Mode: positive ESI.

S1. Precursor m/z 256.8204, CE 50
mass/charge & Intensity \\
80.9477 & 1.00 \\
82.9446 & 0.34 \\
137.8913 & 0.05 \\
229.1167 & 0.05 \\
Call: Reads as inorganic or metal-containing ion. A better scan would help confirm this. Retention 8.4 min.

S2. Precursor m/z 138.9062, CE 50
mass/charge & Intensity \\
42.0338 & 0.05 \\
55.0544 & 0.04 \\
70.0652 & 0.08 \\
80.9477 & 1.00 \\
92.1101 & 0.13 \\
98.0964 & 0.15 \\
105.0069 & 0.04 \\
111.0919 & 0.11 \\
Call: Unassigned. Retention 8.4 min.

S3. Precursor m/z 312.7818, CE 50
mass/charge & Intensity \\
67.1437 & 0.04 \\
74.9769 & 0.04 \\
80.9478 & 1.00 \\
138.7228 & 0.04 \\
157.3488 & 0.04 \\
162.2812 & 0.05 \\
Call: Reads as inorganic or metal-containing ion. A better scan would help confirm this. Retention 8.4 min.

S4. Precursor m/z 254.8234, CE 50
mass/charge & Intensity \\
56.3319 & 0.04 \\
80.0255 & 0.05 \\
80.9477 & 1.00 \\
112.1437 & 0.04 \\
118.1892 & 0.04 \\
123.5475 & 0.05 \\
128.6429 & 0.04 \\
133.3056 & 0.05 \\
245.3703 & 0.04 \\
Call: Reads as salt cluster ion (Cl4Na5+). A better scan would help confirm this. Retention 8.4 min.

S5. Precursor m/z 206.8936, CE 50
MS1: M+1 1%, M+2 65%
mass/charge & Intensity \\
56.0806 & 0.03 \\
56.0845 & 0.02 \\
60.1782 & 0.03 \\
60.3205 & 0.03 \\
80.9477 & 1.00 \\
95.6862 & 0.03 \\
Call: Reads as salt cluster ion (CHO2Cl2Na4+). A better scan would help confirm this. Retention 8.4 min.

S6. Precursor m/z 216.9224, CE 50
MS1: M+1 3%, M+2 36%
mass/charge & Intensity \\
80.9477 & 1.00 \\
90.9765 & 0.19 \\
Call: Reads as salt cluster ion (C2O2ClF3Na3+). Retention 8.4 min.

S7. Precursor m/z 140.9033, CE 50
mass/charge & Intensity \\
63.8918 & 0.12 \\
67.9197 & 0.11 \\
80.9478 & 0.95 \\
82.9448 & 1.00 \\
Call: Reads as inorganic or metal-containing ion. Retention 8.4 min.

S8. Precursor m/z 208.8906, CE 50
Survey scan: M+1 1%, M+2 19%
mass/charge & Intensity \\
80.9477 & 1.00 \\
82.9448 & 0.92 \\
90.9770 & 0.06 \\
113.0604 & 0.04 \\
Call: Reads as inorganic or metal-containing ion. Retention 8.4 min.

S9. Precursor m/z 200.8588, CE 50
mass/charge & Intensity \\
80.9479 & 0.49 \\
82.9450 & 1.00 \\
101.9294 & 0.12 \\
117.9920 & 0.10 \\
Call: Reads as inorganic or metal-containing ion. Retention 8.4 min.

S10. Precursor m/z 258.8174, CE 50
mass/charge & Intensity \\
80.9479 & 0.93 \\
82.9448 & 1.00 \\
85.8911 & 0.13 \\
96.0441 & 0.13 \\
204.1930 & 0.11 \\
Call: Reads as inorganic or metal-containing ion. Retention 8.4 min.

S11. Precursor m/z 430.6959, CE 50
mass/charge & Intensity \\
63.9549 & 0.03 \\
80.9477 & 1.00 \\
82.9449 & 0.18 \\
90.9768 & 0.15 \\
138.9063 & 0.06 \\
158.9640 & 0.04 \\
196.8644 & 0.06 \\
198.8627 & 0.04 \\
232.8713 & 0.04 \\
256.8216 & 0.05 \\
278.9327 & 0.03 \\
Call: Reads as inorganic or metal-containing ion. Retention 8.4 min.

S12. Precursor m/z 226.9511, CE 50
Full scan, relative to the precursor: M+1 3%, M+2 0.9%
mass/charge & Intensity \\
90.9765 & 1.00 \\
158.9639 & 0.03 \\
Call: Reads as salt cluster ion (C3H3O6Na4+). Retention 8.4 min.

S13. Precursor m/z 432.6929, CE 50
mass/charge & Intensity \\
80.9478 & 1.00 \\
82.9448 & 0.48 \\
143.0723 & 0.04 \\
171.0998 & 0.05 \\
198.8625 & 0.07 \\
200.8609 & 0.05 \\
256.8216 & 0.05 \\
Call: Reads as inorganic or metal-containing ion. Retention 8.4 min.

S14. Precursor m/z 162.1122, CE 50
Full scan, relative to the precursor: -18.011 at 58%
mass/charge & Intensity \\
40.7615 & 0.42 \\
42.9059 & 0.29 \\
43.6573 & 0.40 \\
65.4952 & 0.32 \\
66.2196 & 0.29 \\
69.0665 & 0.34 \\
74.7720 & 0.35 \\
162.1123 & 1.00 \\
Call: Ion formula C7H16NO3+; adduct and structure open. A better scan would help confirm this. Much of the strong signal is not assigned to this ion. Retention 8.4 min.

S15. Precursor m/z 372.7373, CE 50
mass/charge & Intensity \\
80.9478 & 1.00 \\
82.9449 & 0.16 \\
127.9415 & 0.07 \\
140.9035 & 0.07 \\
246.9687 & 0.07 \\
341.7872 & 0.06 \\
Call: Reads as inorganic or metal-containing ion. Retention 8.4 min.

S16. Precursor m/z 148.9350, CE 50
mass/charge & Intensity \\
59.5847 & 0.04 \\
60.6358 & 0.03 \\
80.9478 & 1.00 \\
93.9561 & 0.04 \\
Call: Reads as salt cluster ion (CHO2ClNa3+). A better scan would help confirm this. Retention 8.4 min.

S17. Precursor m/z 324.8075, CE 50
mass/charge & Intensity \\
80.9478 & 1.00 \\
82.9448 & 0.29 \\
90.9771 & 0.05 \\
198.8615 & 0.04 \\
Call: Reads as inorganic or metal-containing ion. Retention 8.5 min.

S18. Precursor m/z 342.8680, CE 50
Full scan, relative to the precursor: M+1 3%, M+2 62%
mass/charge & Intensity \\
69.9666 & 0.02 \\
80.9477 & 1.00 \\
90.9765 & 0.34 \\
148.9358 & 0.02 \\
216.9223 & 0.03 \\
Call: Reads as inorganic or metal-containing ion. Retention 8.5 min.

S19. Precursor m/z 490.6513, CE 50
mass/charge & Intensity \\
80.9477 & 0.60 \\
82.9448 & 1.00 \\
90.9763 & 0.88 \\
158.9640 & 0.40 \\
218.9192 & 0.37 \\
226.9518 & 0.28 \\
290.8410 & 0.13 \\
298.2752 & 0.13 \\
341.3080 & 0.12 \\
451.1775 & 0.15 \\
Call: Reads as inorganic or metal-containing ion. Retention 8.5 min.

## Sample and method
Sample origin: Homo sapiens (uninfected)
Mass spectrometer: Thermo Orbitrap Exploris 240
Sample metadata: health: uninfected; material: red blood cells; time: 8 h; treatment: vehicle (DMSO); chromatography: HILIC; Atlantis Premier BEH Z-HILIC (100 x 2.1mm, 1.7um)
Dataset: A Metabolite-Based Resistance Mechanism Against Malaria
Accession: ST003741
